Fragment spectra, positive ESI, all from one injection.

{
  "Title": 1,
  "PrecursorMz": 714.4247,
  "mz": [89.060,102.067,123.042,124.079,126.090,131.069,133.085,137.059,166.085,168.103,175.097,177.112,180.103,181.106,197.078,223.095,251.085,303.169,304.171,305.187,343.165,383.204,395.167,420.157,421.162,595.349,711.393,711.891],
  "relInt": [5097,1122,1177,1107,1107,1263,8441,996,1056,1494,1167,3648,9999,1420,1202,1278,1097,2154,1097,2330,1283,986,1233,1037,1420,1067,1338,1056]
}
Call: By mass alone: 89.060 C4H9O2+. No confident formula. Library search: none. RT 4.5 min.

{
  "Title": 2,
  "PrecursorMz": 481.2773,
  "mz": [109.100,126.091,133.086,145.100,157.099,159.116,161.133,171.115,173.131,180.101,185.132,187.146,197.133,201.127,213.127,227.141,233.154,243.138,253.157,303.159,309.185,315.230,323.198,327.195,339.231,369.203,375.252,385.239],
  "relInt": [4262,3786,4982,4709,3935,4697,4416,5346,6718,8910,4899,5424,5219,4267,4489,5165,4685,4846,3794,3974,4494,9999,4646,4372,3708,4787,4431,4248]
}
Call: Tentative composition C26H41O8+. This scan alone may not settle the call. RT 4.5 min.
Fragment ions: 385.239 = C24H33O4+ loss of C2H8O4 | 375.252 = C23H35O4+ | 369.203 = C23H29O4+ | 339.231 = C23H31O2+ | 315.230 = C21H31O2+ | 309.185 = C14H29O7+ | 303.159 = C18H23O4+ | 253.157 = C18H21O+ | 243.138 = C16H19O2+ | 233.154 = C15H21O2+ | 227.141 = C16H19O+ | 213.127 = C15H17O+ | 201.127 = C14H17O+ | 197.133 = C15H17+ | 187.146 = C14H19+ | 185.132 = C14H17+ | 173.131 = C13H17+ | 171.115 = C13H15+ | 161.133 = C12H17+ | 159.116 = C12H15+ | 157.099 = C12H13+ | 145.100 = C11H13+ | 133.086 = C6H13O3+ | 109.100 = C8H13+

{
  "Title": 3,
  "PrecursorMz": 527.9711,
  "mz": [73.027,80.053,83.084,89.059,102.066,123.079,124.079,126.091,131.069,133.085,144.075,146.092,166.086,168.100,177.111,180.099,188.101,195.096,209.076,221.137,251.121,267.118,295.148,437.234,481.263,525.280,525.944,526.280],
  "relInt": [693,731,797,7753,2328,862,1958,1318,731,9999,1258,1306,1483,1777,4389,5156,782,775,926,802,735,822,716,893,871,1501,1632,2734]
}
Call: By mass alone: 89.059 C4H9O2+, 83.084 C6H11+, 73.027 C3H5O2+. No confident formula. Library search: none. RT 4.6 min.

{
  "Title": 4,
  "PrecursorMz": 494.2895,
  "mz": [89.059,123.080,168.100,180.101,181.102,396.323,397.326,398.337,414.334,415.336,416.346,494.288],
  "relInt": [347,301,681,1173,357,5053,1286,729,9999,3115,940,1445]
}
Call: Likely formula C27H43NO5S ([M+H]+, ion C27H44NO5S+). RT 4.6 min.
Fragment ions: 494.288 = C27H44NO5S+ (precursor) | 414.334 = C27H44NO2+ loss of SO3 | 398.337 = C27H44NO+ loss of O4S | 396.323 = C27H42NO+ loss of H2O4S | 180.101 = C10H14NO2+ | 168.100 = C9H14NO2+

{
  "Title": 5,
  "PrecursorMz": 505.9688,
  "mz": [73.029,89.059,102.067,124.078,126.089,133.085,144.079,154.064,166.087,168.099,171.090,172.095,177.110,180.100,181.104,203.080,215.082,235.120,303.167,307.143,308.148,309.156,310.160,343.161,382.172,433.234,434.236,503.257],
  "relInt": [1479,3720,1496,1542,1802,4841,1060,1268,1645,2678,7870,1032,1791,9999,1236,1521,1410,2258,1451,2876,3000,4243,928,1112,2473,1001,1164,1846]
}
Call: By mass alone: 89.059 C4H9O2+, 73.029 C3H5O2+. No confident formula. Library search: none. RT 4.6 min.

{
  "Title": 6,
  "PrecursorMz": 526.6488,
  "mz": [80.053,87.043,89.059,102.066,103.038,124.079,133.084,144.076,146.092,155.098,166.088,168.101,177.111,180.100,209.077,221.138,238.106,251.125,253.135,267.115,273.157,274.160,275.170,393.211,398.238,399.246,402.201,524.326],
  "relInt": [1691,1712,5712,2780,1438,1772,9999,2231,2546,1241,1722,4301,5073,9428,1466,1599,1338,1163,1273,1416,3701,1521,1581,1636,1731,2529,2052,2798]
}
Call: By mass alone: 103.038 C4H7O3+, 89.059 C4H9O2+, 87.043 C4H7O2+. No confident formula. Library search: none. RT 4.6 min.

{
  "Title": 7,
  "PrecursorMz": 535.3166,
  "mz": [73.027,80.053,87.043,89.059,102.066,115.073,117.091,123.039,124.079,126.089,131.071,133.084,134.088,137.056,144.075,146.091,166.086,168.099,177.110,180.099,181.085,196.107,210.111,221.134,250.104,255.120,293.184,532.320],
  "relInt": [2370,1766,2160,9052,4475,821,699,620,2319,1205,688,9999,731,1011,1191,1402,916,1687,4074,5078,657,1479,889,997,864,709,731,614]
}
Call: Tentative composition C29H47N2O5S+. This ion alone may not settle the call. RT 4.6 min.
Fragment ions: 250.104 = C13H16NO4+ | 210.111 = C11H16NO3+ | 181.085 = C10H13O3+ | 180.099 = C10H14NO2+ | 168.099 = C9H14NO2+ | 126.089 = C7H12NO+ | 117.091 = C6H13O2+ | 115.073 = C6H11O2+ | 87.043 = C4H7O2+ | 73.027 = C3H5O2+

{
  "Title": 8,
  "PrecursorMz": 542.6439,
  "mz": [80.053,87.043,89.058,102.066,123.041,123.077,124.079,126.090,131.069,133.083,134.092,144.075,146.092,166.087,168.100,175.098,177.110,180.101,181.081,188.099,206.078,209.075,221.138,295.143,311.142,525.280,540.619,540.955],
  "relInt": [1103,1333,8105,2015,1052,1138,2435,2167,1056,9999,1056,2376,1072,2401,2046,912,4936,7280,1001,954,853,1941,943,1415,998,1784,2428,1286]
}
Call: By mass alone: 89.058 C4H9O2+, 87.043 C4H7O2+. No confident formula. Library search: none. RT 4.6 min.

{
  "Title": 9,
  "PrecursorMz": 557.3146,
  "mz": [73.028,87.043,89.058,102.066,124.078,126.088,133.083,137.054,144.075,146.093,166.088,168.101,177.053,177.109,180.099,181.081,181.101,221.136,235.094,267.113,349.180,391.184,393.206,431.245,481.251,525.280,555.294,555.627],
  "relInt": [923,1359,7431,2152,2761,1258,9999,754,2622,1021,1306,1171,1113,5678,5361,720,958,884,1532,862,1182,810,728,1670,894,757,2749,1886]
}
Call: By mass alone: 89.058 C4H9O2+, 87.043 C4H7O2+, 73.028 C3H5O2+. No confident formula. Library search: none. RT 4.6 min.

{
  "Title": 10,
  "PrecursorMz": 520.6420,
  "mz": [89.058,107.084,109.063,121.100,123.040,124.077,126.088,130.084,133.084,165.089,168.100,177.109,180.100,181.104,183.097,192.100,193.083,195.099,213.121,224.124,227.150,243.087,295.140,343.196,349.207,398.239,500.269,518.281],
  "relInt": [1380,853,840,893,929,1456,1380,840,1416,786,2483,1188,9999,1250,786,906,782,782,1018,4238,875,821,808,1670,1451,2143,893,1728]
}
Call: By mass alone: 89.058 C4H9O2+. No confident formula. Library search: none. RT 4.6 min.

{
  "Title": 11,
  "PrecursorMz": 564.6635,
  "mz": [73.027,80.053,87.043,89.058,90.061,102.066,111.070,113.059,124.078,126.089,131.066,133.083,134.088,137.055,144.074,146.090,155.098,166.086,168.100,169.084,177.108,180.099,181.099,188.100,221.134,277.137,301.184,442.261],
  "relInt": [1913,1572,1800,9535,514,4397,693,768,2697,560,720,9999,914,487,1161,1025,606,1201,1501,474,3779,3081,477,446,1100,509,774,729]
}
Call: By mass alone: 89.058 C4H9O2+, 87.043 C4H7O2+, 73.027 C3H5O2+. No confident formula. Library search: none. RT 4.6 min.

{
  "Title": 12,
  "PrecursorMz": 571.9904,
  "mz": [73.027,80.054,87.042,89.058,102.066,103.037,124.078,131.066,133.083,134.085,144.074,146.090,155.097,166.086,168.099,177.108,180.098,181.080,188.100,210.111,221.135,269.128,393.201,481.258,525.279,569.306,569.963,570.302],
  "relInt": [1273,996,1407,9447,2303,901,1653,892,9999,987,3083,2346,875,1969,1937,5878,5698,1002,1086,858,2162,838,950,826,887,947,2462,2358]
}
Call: By mass alone: 144.074 C5H10N3O2+, 103.037 C4H7O3+, 89.058 C4H9O2+, 87.042 C4H7O2+, 73.027 C3H5O2+. No confident formula. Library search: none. RT 4.6 min.

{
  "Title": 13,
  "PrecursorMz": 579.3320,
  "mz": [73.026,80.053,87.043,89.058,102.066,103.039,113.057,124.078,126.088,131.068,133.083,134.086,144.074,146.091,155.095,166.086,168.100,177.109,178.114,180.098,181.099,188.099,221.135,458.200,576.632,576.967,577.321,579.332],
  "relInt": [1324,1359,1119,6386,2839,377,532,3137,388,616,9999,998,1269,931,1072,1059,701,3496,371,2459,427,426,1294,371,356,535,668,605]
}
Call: By mass alone: 89.058 C4H9O2+, 87.043 C4H7O2+, 73.026 C3H5O2+. No confident formula. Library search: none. RT 4.6 min.

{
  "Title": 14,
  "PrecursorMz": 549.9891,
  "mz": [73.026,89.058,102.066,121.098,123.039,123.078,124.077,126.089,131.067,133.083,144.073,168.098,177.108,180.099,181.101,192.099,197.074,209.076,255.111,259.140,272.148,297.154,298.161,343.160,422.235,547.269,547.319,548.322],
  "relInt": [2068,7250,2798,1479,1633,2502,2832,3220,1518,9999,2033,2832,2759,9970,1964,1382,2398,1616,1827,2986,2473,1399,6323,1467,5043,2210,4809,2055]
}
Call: By mass alone: 124.077 C7H10NO+, 89.058 C4H9O2+. No confident formula. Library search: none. RT 4.6 min.

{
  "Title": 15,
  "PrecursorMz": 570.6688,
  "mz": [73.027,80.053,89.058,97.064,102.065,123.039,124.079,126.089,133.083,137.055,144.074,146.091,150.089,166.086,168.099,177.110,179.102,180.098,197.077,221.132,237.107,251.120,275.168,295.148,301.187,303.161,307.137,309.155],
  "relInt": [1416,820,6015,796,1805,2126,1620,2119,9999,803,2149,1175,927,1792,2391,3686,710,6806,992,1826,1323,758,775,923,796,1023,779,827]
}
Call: By mass alone: 89.058 C4H9O2+, 73.027 C3H5O2+. No confident formula. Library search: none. RT 4.6 min.

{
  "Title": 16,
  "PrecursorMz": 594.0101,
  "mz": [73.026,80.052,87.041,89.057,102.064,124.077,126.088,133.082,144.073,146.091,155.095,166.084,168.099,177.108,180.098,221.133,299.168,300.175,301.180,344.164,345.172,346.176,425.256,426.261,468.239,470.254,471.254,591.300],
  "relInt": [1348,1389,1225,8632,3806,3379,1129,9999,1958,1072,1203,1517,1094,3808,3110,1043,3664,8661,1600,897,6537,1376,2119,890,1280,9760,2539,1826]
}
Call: By mass alone: 89.057 C4H9O2+, 73.026 C3H5O2+. No confident formula. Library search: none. RT 4.7 min.

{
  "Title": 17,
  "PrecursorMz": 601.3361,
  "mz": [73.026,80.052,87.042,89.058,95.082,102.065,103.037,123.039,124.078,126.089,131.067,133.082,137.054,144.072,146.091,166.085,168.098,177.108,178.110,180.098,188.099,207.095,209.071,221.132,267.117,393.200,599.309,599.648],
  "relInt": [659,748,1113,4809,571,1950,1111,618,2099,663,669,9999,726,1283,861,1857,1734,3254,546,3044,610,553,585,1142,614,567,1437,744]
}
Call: By mass alone: 103.037 C4H7O3+, 89.058 C4H9O2+, 87.042 C4H7O2+, 73.026 C3H5O2+. No confident formula. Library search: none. RT 4.7 min.

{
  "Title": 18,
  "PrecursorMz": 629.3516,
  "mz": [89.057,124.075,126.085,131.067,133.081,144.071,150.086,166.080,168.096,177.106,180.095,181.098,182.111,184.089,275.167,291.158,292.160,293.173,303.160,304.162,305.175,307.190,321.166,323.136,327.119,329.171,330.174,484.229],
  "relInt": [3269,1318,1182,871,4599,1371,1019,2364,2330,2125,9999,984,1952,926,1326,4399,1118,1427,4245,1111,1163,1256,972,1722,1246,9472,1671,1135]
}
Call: Tentative composition C33H49N4O8+. This ion alone may not settle the call. RT 4.7 min.
Fragment ions: 484.229 = C27H34NO7+ | 275.167 = C11H23N4O4+ | 182.111 = C5H16N3O4+ | 180.095 = C5H14N3O4+ | 168.096 = C4H14N3O4+ | 166.080 = C4H12N3O4+ | 150.086 = C4H12N3O3+ | 124.075 = C7H10NO+

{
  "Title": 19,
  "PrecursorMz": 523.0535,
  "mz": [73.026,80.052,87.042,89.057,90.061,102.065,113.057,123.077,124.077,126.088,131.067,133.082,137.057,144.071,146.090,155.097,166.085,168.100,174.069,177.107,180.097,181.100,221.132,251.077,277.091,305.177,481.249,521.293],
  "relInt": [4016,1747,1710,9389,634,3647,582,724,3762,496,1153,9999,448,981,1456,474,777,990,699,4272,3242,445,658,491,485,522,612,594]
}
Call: By mass alone: 89.057 C4H9O2+, 87.042 C4H7O2+, 73.026 C3H5O2+. No confident formula. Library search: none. RT 4.7 min.

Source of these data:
Species: Homo sapiens
MS platform: maXis
Method: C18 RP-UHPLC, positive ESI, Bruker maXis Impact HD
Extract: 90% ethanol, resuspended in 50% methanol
Material: feces (swab extract)
Title: feeding study
Tags: human, fecal, swab wash test
Repository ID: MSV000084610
